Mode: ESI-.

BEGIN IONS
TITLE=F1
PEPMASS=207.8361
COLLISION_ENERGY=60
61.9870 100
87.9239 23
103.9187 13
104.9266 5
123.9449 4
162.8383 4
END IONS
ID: Reads as inorganic or metal-containing ion. The spectrum may be mixed. RT = 0.2 min

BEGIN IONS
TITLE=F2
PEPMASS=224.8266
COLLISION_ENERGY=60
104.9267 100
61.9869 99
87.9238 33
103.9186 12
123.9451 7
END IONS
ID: Reads as inorganic or metal-containing ion. RT = 0.6 min

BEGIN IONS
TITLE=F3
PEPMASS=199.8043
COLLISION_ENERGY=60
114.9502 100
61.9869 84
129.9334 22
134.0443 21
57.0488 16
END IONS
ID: Reads as inorganic or metal-containing ion. RT = 0.1 min

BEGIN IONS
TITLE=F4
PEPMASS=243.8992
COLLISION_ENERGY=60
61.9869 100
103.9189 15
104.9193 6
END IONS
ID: Reads as inorganic or metal-containing ion. A better scan would help confirm this. RT = 0.5 min

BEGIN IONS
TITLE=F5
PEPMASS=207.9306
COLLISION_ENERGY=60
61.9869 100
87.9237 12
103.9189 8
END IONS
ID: Reads as inorganic or metal-containing ion. RT = 0.4 min

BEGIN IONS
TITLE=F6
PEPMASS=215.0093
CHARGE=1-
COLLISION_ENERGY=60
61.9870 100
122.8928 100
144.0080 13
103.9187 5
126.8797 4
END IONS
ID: Reads as inorganic or metal-containing ion. RT = 0.1 min

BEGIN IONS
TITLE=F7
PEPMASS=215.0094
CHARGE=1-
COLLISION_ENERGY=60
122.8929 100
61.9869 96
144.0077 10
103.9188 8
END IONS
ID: Reads as inorganic or metal-containing ion. RT = 0.3 min

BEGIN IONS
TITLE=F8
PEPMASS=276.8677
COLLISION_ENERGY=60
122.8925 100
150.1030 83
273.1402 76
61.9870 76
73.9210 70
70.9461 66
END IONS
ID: Reads as inorganic or metal-containing ion. RT = 0.1 min

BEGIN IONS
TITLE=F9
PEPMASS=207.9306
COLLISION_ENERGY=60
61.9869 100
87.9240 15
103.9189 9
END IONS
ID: Reads as inorganic or metal-containing ion. RT = 0.9 min

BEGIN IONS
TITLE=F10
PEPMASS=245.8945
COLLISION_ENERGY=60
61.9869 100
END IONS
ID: Reads as inorganic or metal-containing ion. RT = 0.2 min

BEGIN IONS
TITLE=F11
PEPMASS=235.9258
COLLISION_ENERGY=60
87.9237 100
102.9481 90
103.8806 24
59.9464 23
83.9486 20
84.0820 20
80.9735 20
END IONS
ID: Reads as inorganic or metal-containing ion. RT = 0.3 min

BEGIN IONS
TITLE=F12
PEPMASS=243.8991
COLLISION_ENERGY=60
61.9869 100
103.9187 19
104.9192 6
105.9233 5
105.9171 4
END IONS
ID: Reads as inorganic or metal-containing ion. A better scan would help confirm this. RT = 0.1 min

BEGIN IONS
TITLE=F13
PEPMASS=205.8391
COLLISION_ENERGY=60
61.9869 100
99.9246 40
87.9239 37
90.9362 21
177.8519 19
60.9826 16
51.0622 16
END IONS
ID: Reads as inorganic or metal-containing ion. A better scan would help confirm this. RT = 0.6 min

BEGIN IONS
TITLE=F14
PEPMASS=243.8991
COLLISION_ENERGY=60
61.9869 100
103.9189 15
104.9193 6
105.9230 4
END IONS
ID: Reads as inorganic or metal-containing ion. A better scan would help confirm this. RT = 0.7 min

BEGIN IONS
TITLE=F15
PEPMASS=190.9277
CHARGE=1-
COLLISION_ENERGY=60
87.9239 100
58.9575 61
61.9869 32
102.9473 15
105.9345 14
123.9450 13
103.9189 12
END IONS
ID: Reads as inorganic or metal-containing ion. RT = 0.2 min

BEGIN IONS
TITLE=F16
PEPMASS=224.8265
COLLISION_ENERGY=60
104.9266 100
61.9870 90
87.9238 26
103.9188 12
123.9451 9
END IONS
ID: Reads as inorganic or metal-containing ion. RT = 0.2 min

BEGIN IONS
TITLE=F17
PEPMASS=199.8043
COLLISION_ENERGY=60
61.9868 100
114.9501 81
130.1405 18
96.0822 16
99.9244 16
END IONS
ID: Reads as inorganic or metal-containing ion. A better scan would help confirm this. RT = 0.4 min

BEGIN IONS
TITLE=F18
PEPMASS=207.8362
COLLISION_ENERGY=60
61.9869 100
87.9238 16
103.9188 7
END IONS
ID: Reads as inorganic or metal-containing ion. The spectrum may be mixed. RT = 0.4 min

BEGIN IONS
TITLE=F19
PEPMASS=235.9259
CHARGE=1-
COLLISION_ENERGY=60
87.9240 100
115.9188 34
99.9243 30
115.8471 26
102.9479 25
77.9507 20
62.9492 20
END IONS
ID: Reads as inorganic or metal-containing ion. RT = 0.5 min

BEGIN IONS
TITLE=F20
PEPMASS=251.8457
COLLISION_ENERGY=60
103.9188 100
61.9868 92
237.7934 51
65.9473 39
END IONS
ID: Reads as inorganic or metal-containing ion. RT = 0.4 min

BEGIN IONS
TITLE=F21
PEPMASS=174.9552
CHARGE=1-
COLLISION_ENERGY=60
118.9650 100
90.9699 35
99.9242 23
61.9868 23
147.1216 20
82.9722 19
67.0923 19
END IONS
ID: Reads as inorganic or metal-containing ion. RT = 0.1 min

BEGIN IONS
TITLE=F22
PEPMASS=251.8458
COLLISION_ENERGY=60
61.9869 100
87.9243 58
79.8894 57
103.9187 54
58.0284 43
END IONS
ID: Reads as inorganic or metal-containing ion. RT = 0.6 min

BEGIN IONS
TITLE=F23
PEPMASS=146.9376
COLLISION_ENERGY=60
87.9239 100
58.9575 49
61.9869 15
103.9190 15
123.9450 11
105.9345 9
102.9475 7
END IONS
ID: Reads as inorganic or metal-containing ion. RT = 0.5 min

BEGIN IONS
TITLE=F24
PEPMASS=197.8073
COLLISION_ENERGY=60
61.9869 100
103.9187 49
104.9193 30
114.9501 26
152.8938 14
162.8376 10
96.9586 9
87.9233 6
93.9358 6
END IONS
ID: Reads as inorganic or metal-containing ion. RT = 0.1 min

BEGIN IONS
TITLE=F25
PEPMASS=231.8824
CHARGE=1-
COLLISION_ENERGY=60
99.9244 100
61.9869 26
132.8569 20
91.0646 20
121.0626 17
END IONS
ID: Reads as inorganic or metal-containing ion. RT = 0.2 min

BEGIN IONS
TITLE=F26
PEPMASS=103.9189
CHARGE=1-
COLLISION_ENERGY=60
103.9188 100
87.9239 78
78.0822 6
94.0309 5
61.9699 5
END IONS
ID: Reads as inorganic or metal-containing ion. RT = 0.1 min

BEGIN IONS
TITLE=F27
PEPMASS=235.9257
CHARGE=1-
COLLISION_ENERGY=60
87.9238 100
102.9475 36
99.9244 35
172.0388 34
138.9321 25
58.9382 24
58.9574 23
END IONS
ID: Reads as inorganic or metal-containing ion. RT = 0.7 min

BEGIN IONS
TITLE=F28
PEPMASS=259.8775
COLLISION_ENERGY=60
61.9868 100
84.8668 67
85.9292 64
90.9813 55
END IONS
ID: Reads as inorganic or metal-containing ion. RT = 0.7 min

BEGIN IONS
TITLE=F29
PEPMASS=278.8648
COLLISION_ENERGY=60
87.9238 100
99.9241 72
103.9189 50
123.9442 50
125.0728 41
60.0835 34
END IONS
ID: Reads as inorganic or metal-containing ion. RT = 0.5 min

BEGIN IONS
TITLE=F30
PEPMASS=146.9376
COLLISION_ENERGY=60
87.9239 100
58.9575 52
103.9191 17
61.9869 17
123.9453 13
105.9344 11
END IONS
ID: Reads as inorganic or metal-containing ion. The spectrum may be mixed. RT = 0.2 min

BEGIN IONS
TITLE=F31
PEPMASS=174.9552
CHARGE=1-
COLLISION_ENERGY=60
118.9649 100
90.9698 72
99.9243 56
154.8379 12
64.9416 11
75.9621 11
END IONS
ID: Reads as inorganic or metal-containing ion. RT = 0.8 min

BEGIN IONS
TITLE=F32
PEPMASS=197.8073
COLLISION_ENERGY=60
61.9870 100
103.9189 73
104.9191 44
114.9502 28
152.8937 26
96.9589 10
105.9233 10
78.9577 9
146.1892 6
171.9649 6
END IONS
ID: Reads as inorganic or metal-containing ion. RT = 0.5 min

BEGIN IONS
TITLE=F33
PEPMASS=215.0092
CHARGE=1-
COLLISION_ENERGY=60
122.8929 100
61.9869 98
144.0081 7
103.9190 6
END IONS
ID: Reads as inorganic or metal-containing ion. RT = 0.7 min

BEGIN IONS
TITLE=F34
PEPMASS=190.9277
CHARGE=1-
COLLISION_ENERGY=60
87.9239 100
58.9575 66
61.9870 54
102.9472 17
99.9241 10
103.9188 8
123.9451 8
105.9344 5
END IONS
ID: Reads as inorganic or metal-containing ion. RT = 0.6 min

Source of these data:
Species: Rattus norvegicus
Acquired on: Thermo Q Exactive Orbitrap
This injection: material: feces; treatment: normal saline (control); health: healthy control; duration: 2 weeks; sample source: normal saline; chromatography: Reversed phase; ACQUITY UPLC HSS T3 (100 x 2.1mm, 1.8um)
Title: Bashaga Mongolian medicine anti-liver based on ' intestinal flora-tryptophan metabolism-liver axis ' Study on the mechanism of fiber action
